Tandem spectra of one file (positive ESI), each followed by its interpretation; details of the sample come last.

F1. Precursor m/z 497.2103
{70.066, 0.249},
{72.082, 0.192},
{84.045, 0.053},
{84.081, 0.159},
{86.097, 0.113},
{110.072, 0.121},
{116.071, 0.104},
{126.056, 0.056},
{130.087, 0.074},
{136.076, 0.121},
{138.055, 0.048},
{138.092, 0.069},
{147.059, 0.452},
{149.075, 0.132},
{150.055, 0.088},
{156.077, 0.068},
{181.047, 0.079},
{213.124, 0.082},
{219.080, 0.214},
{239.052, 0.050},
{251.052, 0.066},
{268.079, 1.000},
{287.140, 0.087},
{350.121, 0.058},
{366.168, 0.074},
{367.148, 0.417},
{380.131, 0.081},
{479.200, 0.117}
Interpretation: Small ions: 156.077 C6H10N3O2+, 130.087 C6H12NO2+, 126.056 C6H8NO2+, 116.071 C5H10NO2+, 110.072 C5H8N3+, 86.097 C5H12N+, 84.081 C5H10N+, 84.045 C4H6NO+, 72.082 C4H10N+, 70.066 C4H8N+. Possible markers: 84.081 (lysine or pipecolate immonium), 70.066 (proline immonium). No formula scored well. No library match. RT = 8.4 min

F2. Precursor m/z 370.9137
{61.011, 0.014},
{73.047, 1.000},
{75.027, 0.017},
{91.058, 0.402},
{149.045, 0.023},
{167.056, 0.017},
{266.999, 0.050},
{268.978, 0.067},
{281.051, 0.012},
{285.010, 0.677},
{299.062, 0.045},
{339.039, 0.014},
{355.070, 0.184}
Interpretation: Likely siloxane background ion. RT = 8.4 min

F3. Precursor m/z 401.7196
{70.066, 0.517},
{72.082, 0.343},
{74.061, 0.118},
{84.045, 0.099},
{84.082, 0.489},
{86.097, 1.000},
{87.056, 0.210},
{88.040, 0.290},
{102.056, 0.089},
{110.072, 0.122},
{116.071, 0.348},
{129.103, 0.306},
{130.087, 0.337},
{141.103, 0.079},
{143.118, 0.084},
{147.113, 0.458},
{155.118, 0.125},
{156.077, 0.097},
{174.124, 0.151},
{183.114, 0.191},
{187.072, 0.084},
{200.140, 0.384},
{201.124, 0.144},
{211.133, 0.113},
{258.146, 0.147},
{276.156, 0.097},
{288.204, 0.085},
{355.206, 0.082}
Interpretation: Small ions: 174.124 C7H16N3O2+, 156.077 C6H10N3O2+, 147.113 C6H15N2O2+, 141.103 C7H13N2O+, 130.087 C6H12NO2+, 129.103 C6H13N2O+, 116.071 C5H10NO2+, 110.072 C5H8N3+, 102.056 C4H8NO2+, 88.040 C3H6NO2+, 87.056 C3H7N2O+, 86.097 C5H12N+, 84.082 C5H10N+, 84.045 C4H6NO+, 74.061 C3H8NO+, 72.082 C4H10N+, 70.066 C4H8N+. Possible markers: 86.097 (leucine or isoleucine immonium), 84.082 (lysine or pipecolate immonium), 70.066 (proline immonium). No formula scored well. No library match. RT = 8.4 min

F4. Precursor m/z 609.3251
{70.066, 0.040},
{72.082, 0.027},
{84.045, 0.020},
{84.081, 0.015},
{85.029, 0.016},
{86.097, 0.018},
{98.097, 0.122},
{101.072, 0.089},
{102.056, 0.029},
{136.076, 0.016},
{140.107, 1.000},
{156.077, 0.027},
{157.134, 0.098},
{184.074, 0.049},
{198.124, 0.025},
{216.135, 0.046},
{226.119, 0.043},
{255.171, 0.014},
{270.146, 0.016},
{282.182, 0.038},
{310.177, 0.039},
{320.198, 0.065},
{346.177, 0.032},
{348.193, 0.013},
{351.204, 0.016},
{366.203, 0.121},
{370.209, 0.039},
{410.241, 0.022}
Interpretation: Small ions: 101.072 C4H9N2O+, 98.097 C6H12N+. No formula scored well. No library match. RT = 8.5 min

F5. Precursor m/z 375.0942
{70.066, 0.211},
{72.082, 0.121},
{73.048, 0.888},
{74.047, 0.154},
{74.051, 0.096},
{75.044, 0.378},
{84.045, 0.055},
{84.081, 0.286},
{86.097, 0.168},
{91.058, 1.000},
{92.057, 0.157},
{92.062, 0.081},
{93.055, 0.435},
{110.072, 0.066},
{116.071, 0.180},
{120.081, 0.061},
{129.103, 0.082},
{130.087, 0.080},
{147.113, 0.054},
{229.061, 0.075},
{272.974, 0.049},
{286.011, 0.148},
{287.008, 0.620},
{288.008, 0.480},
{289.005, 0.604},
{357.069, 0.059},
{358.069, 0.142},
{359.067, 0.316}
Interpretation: Precursor loses NH3 to 358.069. Small ions: 147.113 C6H15N2O2+, 129.103 C6H13N2O+, 120.081 C8H10N+, 116.071 C5H10NO2+, 110.072 C5H8N3+, 93.055 C3H9O3+, 86.097 C5H12N+, 84.081 C5H10N+, 84.045 C4H6NO+, 75.044 C3H7O2+, 72.082 C4H10N+, 70.066 C4H8N+. Possible markers: 86.097 (leucine or isoleucine immonium), 84.081 (lysine or pipecolate immonium), 70.066 (proline immonium). No formula scored well. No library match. RT = 8.5 min

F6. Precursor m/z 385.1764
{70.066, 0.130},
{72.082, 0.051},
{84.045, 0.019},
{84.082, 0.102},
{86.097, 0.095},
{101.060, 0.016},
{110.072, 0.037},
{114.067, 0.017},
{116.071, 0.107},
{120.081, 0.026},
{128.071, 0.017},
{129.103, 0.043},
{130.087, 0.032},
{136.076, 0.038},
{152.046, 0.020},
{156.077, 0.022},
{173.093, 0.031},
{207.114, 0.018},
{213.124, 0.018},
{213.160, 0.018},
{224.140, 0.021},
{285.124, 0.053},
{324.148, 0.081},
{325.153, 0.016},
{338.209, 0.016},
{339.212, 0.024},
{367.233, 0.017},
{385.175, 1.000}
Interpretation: Small ions: 173.093 C7H13N2O3+, 156.077 C6H10N3O2+, 152.046 C6H6N3O2+, 130.087 C6H12NO2+, 129.103 C6H13N2O+, 128.071 C6H10NO2+, 120.081 C8H10N+, 116.071 C5H10NO2+, 114.067 C4H8N3O+, 110.072 C5H8N3+, 101.060 C5H9O2+, 86.097 C5H12N+, 84.082 C5H10N+, 84.045 C4H6NO+, 72.082 C4H10N+, 70.066 C4H8N+. Possible markers: 120.081 (phenylalanine immonium), 110.072 (histidine immonium), 86.097 (leucine or isoleucine immonium). No formula scored well. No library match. RT = 8.5 min

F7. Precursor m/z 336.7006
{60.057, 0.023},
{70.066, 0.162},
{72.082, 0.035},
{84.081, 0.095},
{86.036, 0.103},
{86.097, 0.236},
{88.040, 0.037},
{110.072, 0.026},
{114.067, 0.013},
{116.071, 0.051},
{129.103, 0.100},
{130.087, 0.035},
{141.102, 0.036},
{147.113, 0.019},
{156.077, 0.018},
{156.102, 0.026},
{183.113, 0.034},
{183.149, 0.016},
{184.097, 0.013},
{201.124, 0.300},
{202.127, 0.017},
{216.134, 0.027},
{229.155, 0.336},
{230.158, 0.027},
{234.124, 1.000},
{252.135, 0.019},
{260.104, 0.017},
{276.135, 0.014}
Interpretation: Small ions: 116.071 C5H10NO2+, 86.097 C5H12N+, 84.081 C5H10N+, 70.066 C4H8N+. Possible markers: 86.097 (leucine or isoleucine immonium), 70.066 (proline immonium). No formula scored well. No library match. RT = 8.5 min

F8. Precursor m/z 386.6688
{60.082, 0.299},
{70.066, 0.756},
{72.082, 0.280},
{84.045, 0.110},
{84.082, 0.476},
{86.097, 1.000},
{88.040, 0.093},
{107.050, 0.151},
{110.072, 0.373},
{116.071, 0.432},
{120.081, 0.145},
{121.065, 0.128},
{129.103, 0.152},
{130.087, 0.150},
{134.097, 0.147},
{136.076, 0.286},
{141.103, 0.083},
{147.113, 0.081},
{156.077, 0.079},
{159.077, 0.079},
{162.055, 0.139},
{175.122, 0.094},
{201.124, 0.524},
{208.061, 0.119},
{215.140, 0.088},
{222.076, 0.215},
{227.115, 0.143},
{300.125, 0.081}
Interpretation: Small ions: 159.077 C6H11N2O3+, 156.077 C6H10N3O2+, 147.113 C6H15N2O2+, 136.076 C8H10NO+, 134.097 C9H12N+, 130.087 C6H12NO2+, 129.103 C6H13N2O+, 121.065 C8H9O+, 120.081 C8H10N+, 116.071 C5H10NO2+, 110.072 C5H8N3+, 107.050 C7H7O+, 88.040 C3H6NO2+, 86.097 C5H12N+, 84.082 C5H10N+, 84.045 C4H6NO+, 72.082 C4H10N+, 70.066 C4H8N+, 60.082 C3H10N+. Possible markers: 136.076 (tyrosine immonium), 110.072 (histidine immonium), 86.097 (leucine or isoleucine immonium). No formula scored well. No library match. RT = 8.6 min

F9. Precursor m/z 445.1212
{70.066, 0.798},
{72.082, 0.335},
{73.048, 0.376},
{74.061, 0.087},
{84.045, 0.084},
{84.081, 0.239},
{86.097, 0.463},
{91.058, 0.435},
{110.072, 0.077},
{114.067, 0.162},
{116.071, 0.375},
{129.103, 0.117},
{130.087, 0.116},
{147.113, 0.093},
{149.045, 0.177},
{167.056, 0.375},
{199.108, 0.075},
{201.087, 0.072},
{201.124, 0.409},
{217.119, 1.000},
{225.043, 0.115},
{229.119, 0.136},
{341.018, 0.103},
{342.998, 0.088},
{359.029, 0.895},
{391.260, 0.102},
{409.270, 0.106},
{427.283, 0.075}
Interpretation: [M+K]+ of C20H26N2O5S; a weak lead is alacepril, CC(=O)SCC(C)C(=O)N1CCCC1C(=O)NC(Cc1ccccc1)C(=O)O or something close to it. RT = 8.6 min.
Structure candidates for C20H26N2O5S [M+K]+, most likely first: alacepril, CC(=O)SCC(C)C(=O)N1CCCC1C(=O)NC(Cc1ccccc1)C(=O)O: 32%; other: 68%
Annotated peaks: 229.119 = C10H17N2O4+; 225.043 = C11H10KN2O+; 217.119 = C9H17N2O4+; 201.124 = C9H17N2O3+; 201.087 = C8H13N2O4+; 199.108 = C9H15N2O3+; 149.045 = C5H9O5+; 147.113 = C6H15N2O2+; 130.087 = C6H12NO2+; 129.103 = C6H13N2O+; 116.071 = C5H10NO2+; 91.058 = C4H11S+; 86.097 = C5H12N+; 84.081 = C5H10N+; 84.045 = C4H6NO+; 74.061 = C3H8NO+; 72.082 = C4H10N+; 70.066 = C4H8N+

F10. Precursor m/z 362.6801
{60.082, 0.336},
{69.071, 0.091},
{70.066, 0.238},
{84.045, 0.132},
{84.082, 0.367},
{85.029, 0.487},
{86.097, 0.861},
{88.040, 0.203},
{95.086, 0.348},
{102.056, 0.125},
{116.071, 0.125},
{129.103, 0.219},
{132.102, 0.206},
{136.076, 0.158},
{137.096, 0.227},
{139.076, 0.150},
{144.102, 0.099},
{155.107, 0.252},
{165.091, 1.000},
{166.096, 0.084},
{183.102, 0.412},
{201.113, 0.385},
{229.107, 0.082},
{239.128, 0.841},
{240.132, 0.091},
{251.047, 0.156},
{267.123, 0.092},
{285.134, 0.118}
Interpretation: Small ions: 129.103 C6H13N2O+, 116.071 C5H10NO2+, 102.056 C4H8NO2+, 95.086 C7H11+, 88.040 C3H6NO2+, 86.097 C5H12N+, 85.029 C4H5O2+, 84.082 C5H10N+, 84.045 C4H6NO+, 70.066 C4H8N+, 69.071 C5H9+, 60.082 C3H10N+. Possible markers: 86.097 (leucine or isoleucine immonium), 85.029 (the acylcarnitine marker), 84.082 (lysine or pipecolate immonium). No formula scored well. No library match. RT = 8.6 min

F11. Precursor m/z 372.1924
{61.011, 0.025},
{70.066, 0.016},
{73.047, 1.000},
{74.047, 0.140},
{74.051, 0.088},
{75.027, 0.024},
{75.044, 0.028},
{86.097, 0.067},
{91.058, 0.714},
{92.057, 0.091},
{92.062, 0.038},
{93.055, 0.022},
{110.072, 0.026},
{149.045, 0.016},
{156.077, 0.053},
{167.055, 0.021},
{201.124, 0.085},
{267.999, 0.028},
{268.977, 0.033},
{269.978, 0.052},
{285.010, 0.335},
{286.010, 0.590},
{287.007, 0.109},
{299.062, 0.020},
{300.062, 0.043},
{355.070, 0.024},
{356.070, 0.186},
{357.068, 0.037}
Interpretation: Likely metal adduct ion. RT = 8.6 min

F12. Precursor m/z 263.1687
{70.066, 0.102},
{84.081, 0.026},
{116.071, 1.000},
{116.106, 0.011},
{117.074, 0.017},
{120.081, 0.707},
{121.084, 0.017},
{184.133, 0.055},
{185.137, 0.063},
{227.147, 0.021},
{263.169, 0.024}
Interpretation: C12H24NO5+; most likely C12H23NO5 as [M+H]+. No structure assigned. The selected precursor is its M+1 isotope peak. RT = 8.7 min

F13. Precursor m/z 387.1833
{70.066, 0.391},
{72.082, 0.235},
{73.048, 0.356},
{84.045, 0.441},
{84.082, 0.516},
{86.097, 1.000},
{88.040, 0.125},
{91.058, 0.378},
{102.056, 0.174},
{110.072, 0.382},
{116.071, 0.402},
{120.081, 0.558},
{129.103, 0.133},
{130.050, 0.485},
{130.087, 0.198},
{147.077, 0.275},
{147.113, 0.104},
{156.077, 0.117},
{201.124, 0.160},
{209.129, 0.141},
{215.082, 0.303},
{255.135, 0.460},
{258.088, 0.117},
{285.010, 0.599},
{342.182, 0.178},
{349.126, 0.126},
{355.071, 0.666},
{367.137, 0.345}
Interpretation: Small ions: 156.077 C6H10N3O2+, 147.113 C6H15N2O2+, 147.077 C5H11N2O3+, 130.087 C6H12NO2+, 130.050 C5H8NO3+, 129.103 C6H13N2O+, 120.081 C8H10N+, 116.071 C5H10NO2+, 110.072 C5H8N3+, 102.056 C4H8NO2+, 88.040 C3H6NO2+, 86.097 C5H12N+, 84.082 C5H10N+, 84.045 C4H6NO+, 72.082 C4H10N+, 70.066 C4H8N+. Possible markers: 120.081 (phenylalanine immonium), 110.072 (histidine immonium), 86.097 (leucine or isoleucine immonium). No formula scored well. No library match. RT = 8.7 min

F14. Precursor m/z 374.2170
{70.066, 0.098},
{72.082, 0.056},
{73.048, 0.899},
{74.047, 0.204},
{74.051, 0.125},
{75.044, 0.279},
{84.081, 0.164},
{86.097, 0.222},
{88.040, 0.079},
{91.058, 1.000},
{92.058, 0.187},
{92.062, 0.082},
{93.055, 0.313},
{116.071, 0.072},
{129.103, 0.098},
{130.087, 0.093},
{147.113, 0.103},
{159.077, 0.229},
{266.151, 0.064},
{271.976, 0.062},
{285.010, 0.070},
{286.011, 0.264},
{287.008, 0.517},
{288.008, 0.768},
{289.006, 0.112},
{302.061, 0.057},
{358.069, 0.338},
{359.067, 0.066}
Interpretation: Small ions: 159.077 C6H11N2O3+, 147.113 C6H15N2O2+, 116.071 C5H10NO2+, 93.055 C3H9O3+, 88.040 C3H6NO2+, 86.097 C5H12N+, 84.081 C5H10N+, 75.044 C3H7O2+, 72.082 C4H10N+, 70.066 C4H8N+. Possible markers: 86.097 (leucine or isoleucine immonium), 84.081 (lysine or pipecolate immonium). No formula scored well. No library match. RT = 8.7 min

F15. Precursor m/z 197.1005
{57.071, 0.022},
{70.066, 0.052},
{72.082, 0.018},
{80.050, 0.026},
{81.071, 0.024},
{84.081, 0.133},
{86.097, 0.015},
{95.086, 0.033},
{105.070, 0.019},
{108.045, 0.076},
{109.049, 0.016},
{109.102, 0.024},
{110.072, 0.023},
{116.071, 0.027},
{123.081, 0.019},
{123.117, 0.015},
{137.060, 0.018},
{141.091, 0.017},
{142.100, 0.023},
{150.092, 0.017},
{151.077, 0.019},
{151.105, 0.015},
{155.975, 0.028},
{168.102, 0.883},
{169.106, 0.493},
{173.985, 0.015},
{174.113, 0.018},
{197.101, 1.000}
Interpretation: C10H14NO3+; most likely C10H13NO3 as [M+H]+. No structure assigned. Likely class: Pyridines and derivatives. The selected precursor is its M+1 isotope peak. RT = 8.7 min

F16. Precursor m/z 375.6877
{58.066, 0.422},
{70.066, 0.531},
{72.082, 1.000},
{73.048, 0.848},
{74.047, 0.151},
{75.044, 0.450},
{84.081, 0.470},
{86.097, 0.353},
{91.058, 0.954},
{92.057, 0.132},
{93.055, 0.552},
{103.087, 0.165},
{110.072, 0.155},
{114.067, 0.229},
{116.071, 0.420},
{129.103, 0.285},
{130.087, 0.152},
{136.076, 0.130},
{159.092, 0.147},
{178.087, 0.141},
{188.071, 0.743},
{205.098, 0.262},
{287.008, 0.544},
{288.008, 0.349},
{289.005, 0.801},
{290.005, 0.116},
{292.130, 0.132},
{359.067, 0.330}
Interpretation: Small ions: 159.092 C10H11N2+, 130.087 C6H12NO2+, 116.071 C5H10NO2+, 114.067 C4H8N3O+, 110.072 C5H8N3+, 103.087 C4H11N2O+, 93.055 C3H9O3+, 86.097 C5H12N+, 84.081 C5H10N+, 75.044 C3H7O2+, 72.082 C4H10N+, 70.066 C4H8N+, 58.066 C3H8N+. Possible markers: 110.072 (histidine immonium), 86.097 (leucine or isoleucine immonium), 84.081 (lysine or pipecolate immonium). No formula scored well. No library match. RT = 8.9 min

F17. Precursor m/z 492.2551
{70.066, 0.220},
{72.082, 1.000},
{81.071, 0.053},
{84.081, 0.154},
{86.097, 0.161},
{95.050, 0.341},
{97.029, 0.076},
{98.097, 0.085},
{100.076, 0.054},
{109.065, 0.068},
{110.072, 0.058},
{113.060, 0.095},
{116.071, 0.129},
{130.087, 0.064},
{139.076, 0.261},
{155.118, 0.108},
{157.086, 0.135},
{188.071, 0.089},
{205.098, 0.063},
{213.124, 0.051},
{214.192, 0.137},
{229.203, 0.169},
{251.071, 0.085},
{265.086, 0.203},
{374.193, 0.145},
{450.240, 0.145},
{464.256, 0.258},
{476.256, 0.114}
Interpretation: Small ions: 130.087 C6H12NO2+, 116.071 C5H10NO2+, 113.060 C6H9O2+, 110.072 C5H8N3+, 109.065 C7H9O+, 100.076 C5H10NO+, 98.097 C6H12N+, 97.029 C5H5O2+, 95.050 C6H7O+, 86.097 C5H12N+, 84.081 C5H10N+, 81.071 C6H9+, 72.082 C4H10N+, 70.066 C4H8N+. Possible markers: 86.097 (leucine or isoleucine immonium), 84.081 (lysine or pipecolate immonium), 70.066 (proline immonium). No formula scored well. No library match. RT = 9.0 min

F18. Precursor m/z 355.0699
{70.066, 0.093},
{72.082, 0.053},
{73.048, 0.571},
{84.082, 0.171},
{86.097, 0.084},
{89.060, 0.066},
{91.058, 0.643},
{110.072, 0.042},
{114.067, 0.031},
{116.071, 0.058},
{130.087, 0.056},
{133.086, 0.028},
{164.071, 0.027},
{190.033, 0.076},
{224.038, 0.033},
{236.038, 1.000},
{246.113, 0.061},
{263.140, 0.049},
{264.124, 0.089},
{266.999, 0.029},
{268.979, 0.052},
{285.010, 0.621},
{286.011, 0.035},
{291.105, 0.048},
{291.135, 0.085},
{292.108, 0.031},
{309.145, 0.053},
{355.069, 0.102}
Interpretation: Small ions: 130.087 C6H12NO2+, 116.071 C5H10NO2+, 89.060 C4H9O2+, 86.097 C5H12N+, 84.082 C5H10N+, 72.082 C4H10N+, 70.066 C4H8N+. Possible markers: 84.082 (lysine or pipecolate immonium). No formula scored well. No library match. RT = 9.0 min

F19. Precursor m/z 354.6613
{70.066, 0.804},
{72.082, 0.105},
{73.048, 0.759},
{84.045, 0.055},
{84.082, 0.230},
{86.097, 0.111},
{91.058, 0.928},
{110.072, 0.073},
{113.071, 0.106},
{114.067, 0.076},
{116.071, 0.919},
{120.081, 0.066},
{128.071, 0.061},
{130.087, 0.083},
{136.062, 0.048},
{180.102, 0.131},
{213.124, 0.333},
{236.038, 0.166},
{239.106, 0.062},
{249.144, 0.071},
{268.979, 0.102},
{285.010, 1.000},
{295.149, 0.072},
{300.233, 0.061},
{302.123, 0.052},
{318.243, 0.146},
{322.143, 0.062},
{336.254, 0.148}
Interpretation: Small ions: 130.087 C6H12NO2+, 128.071 C6H10NO2+, 120.081 C8H10N+, 116.071 C5H10NO2+, 114.067 C4H8N3O+, 113.071 C5H9N2O+, 110.072 C5H8N3+, 86.097 C5H12N+, 84.082 C5H10N+, 84.045 C4H6NO+, 72.082 C4H10N+, 70.066 C4H8N+. Possible markers: 84.082 (lysine or pipecolate immonium), 70.066 (proline immonium). No formula scored well. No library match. RT = 9.2 min

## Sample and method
Species: Mus musculus
Instrument: Q-Exactive
Study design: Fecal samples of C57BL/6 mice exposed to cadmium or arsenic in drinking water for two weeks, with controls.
Sample metadata: strain: C57BL/6; method: nanoLC Q-Exactive positive DDA; medium: drinking water; material: feces; time: 2 weeks exposure
Study: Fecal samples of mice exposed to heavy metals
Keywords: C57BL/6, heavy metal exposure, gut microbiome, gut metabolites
